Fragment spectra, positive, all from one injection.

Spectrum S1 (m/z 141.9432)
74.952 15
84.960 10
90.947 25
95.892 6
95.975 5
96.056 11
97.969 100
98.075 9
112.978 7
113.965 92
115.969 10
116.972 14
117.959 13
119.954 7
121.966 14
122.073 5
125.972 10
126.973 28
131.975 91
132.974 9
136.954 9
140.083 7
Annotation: Reads as inorganic or metal-containing ion. (p = 0.80). Observed at 15.0 min.

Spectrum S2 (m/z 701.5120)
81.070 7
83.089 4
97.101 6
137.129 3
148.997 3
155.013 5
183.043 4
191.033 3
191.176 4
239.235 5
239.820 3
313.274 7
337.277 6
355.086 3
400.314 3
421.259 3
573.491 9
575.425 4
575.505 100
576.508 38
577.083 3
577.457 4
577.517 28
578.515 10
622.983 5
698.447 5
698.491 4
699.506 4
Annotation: Tentatively CCCCCC=CCC=CCCCCCCCC(=O)OCC(COP(=O)(O)OCC)OC(=O)CCCCCCCCCCCCCCC or a related isomer (C39H73O8P, [M+H]+). (p = 0.52). Observed at 13.1 min.
Chance of each structure for C39H73O8P [M+H]+: 1-palmitoyl-2-linoleoyl-glycero-3-phosphoethanol, CCCCCC=CCC=CCCCCCCCC(=O)OC(COC(=O)CCCCCCCCCCCCCCC)COP(=O)(O)OCC: 30%; CCCCCC=CCC=CCCCCCCCC(=O)OCC(COP(=O)(O)OCC)OC(=O)CCCCCCCCCCCCCCC: 14%; none of these: 56%

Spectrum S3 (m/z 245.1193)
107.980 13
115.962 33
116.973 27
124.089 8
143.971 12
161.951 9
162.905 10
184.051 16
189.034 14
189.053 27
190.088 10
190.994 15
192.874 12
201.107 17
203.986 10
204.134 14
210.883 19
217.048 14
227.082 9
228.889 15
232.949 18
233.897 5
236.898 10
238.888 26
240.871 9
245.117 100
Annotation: Tentative composition C15H17O3+. A better scan would help confirm this. Some main peaks are unassigned, so the spectrum may be mixed. Observed at 12.9 min.

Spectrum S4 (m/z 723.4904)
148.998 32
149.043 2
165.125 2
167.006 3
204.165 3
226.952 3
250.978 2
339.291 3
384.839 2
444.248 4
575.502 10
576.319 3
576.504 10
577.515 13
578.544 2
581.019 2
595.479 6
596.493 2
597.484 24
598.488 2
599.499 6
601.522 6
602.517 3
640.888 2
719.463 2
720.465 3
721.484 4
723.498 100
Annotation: Tentatively 1-palmitoyl-2-linoleoyl-glycero-3-phosphoethanol, CCCCCC=CCC=CCCCCCCCC(=O)OC(COC(=O)CCCCCCCCCCCCCCC)COP(=O)(O)OCC or a related isomer (C39H73O8P, [M+Na]+). A better scan would help confirm this. (p = 0.64). Observed at 13.8 min.
Chance of each structure for C39H73O8P [M+Na]+: 1-palmitoyl-2-linoleoyl-glycero-3-phosphoethanol, CCCCCC=CCC=CCCCCCCCC(=O)OC(COC(=O)CCCCCCCCCCCCCCC)COP(=O)(O)OCC: 9%; CCCCC=CCC=CCCCCCCCC(=O)OC(COC(=O)CCCCCCCCCCCCCCCC)COP(=O)(O)OCC: 5%; CCCCCC=CCC=CCCCCCCCC(=O)OCC(COP(=O)(O)OCC)OC(=O)CCCCCCCCCCCCCCC: 5%; CCCCCCC=CCC=CCCCCCCCC(=O)OC(COC(=O)CCCCCCCCCCCCCC)COP(=O)(O)OCC: 5%; CCCC=CCC=CCCCCCCCC(=O)OC(COC(=O)CCCCCCCCCCCCCCCCC)COP(=O)(O)OCC: 4%; none of these: 72%

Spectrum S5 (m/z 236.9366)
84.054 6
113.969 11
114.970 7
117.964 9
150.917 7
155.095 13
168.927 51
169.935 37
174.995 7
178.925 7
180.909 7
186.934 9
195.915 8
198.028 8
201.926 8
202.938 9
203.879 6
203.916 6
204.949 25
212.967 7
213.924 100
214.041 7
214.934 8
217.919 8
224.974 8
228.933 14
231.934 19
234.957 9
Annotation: Reads as inorganic or metal-containing ion. A better scan would help confirm this. (p = 0.78). Observed at 15.0 min.

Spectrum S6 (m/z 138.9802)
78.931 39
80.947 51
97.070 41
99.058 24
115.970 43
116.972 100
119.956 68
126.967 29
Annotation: Reads as inorganic or metal-containing ion. A better scan would help confirm this. (p = 0.72). Observed at 12.8 min.

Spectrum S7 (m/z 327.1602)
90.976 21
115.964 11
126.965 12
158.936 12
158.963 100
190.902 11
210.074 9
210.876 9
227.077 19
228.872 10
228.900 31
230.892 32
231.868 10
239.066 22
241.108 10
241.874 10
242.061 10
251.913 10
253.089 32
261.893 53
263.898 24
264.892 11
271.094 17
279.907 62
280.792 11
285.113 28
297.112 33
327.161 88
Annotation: Ion formula C20H23O4+; adduct and structure open. A better scan would help confirm this. Some main peaks are unassigned, so the spectrum may be mixed. Observed at 13.5 min.

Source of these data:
Species: Citrus sinensis
Instrument: maXis 4G
Preparation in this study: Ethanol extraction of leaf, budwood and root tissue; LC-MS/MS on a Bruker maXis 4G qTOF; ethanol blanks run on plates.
Setting: orchard grove
Genotype: rootstock Sour Orange
Health: Non-Survivor
Extract: ethanol
Disease rating: 3
Material: Budwood
Strain: Parson Brown scion
Project: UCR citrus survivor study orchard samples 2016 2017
